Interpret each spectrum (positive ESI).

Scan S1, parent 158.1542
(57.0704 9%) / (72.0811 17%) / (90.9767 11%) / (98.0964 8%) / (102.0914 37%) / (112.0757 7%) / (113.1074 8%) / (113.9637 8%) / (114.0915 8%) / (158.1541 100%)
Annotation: Likely formula C9H19NO ([M+H]+, ion C9H20NO+). (p = 0.87). Retention time: 232 s.
Candidates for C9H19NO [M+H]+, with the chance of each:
N-(2-methylpropyl)pentanamide, CCCCC(=O)NCC(C)C (0.11)
3-methyl-N-(2-methylpropyl)butanamide, CC(C)CNC(=O)CC(C)C (0.08)
N,N-dibutylformamide, CCCCN(C=O)CCCC (0.04)
something else (0.77)
Fragment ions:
57.0704 C4H9+
72.0811 C4H10N+
98.0964 C6H12N+
102.0914 C5H12NO+
114.0915 C6H12NO+
158.1541 C9H20NO+ (precursor)

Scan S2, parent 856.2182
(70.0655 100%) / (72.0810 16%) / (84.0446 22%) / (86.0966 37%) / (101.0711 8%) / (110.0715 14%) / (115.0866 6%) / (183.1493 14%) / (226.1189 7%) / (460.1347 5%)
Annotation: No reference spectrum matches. No formula scored well. Low-mass fragments fit 115.0866 C5H11N2O+, 110.0715 C5H8N3+, 101.0711 C4H9N2O+, 86.0966 C5H12N+, 84.0446 C4H6NO+, 72.0810 C4H10N+, 70.0655 C4H8N+. Often a marker: 86.0966 (leucine or isoleucine immonium), 84.0446 (glutamate or glutamine fragment), 70.0655 (proline immonium); isomers are possible. Retention time: 247 s.

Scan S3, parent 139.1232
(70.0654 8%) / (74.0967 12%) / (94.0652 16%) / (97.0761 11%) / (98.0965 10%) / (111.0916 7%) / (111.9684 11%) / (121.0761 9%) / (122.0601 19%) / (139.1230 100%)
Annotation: Tentative composition C8H15N2+. Retention time: 234 s.

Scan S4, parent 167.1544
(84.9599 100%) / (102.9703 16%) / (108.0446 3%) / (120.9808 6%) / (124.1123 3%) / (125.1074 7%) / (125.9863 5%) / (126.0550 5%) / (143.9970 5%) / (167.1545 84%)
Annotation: Tentative composition C10H19N2+. Another ion of the same compound would help confirm this. Much of the strong signal is not assigned to this ion. Retention time: 245 s.

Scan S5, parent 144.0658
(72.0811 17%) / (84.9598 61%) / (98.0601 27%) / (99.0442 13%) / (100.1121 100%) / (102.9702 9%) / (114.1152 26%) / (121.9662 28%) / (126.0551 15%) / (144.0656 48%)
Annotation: The ion is C6H10NO3+. Another ion of the same compound would help confirm this. Much of the strong signal is not assigned to this ion. Retention time: 229 s.

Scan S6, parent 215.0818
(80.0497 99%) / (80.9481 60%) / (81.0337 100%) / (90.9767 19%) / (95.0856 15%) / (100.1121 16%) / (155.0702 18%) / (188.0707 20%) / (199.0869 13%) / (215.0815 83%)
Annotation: The ion is C12H11N2O2+. A better scan would help confirm this. (p = 0.96). Retention time: 225 s.
Fragment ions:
80.0497 C5H6N+
81.0337 C5H5O+
188.0707 C11H10NO2+
215.0815 C12H11N2O2+ (precursor)

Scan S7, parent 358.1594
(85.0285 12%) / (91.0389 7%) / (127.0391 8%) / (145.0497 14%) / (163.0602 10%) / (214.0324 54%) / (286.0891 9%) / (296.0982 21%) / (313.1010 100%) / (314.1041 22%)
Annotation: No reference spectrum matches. No formula scored well. Precursor loses C2H7N to 313.1010. Low-mass fragments fit 163.0602 C6H11O5+, 145.0497 C6H9O4+, 127.0391 C6H7O3+, 91.0389 C3H7O3+, 85.0285 C4H5O2+. Retention time: 233 s.

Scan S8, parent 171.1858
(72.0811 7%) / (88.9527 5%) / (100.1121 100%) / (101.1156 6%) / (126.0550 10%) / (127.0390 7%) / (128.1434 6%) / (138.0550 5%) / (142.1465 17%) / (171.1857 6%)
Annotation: Likely formula C10H22N2 ([M+H]+, ion C10H23N2+). (p = 0.88). Retention time: 226 s.
Fragment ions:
72.0811 C4H10N+
100.1121 C6H14N+
128.1434 C8H18N+
171.1857 C10H23N2+ (precursor)

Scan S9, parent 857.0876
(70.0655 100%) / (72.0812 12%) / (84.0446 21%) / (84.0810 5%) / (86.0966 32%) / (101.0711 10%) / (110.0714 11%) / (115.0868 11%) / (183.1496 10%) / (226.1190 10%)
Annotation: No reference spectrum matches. No formula scored well. Low-mass fragments fit 115.0868 C5H11N2O+, 110.0714 C5H8N3+, 101.0711 C4H9N2O+, 86.0966 C5H12N+, 84.0810 C5H10N+, 84.0446 C4H6NO+, 72.0812 C4H10N+, 70.0655 C4H8N+. Often a marker: 86.0966 (leucine or isoleucine immonium), 84.0446 (glutamate or glutamine fragment), 70.0655 (proline immonium); isomers are possible. Retention time: 242 s.

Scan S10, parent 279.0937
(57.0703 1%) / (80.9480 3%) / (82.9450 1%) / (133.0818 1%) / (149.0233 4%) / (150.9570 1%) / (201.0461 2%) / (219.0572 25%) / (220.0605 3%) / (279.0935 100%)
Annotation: Tentative composition C18H16OP+. Retention time: 240 s.

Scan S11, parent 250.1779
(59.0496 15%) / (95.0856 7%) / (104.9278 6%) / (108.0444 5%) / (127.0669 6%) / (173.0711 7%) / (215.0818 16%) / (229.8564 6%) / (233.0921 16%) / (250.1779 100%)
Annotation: The ion is C13H25NNaO2+. Another ion of the same compound would help confirm this. Retention time: 231 s.

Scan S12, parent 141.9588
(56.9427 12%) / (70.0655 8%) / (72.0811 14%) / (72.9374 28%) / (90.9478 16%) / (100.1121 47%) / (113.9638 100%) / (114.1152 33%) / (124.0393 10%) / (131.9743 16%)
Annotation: Reads as inorganic or metal-containing ion. (p = 0.80). Retention time: 247 s.

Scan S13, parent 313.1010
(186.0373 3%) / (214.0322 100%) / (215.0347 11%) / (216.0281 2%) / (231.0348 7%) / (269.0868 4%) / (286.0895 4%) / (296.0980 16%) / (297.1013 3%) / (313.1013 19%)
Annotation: Tentative composition C17H17N2O2S+. (p = 0.67). Retention time: 232 s.
Fragment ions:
214.0322 C12H8NOS+
286.0895 C16H16NO2S+
296.0980 C17H16N2OS+•
313.1013 C17H17N2O2S+ (precursor)

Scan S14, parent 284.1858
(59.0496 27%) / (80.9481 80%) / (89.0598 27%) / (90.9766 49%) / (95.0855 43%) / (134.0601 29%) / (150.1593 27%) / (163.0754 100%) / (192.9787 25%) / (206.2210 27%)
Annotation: Tentative composition C15H26NO4+. Much of the strong signal is not assigned to this ion. Retention time: 223 s.

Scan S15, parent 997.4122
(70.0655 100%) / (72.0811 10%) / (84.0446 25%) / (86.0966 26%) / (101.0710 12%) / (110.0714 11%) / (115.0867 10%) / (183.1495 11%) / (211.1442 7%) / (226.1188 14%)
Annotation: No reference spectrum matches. No formula scored well. Low-mass fragments fit 115.0867 C5H11N2O+, 110.0714 C5H8N3+, 101.0710 C4H9N2O+, 86.0966 C5H12N+, 84.0446 C4H6NO+, 72.0811 C4H10N+, 70.0655 C4H8N+. Often a marker: 86.0966 (leucine or isoleucine immonium), 84.0446 (glutamate or glutamine fragment), 70.0655 (proline immonium); isomers are possible. Retention time: 245 s.

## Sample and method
Organism or sample type: Homo sapiens
Acquired on: Q Exactive
Run details: material: human milk
Tags: Human milk, Breastmilk
Repository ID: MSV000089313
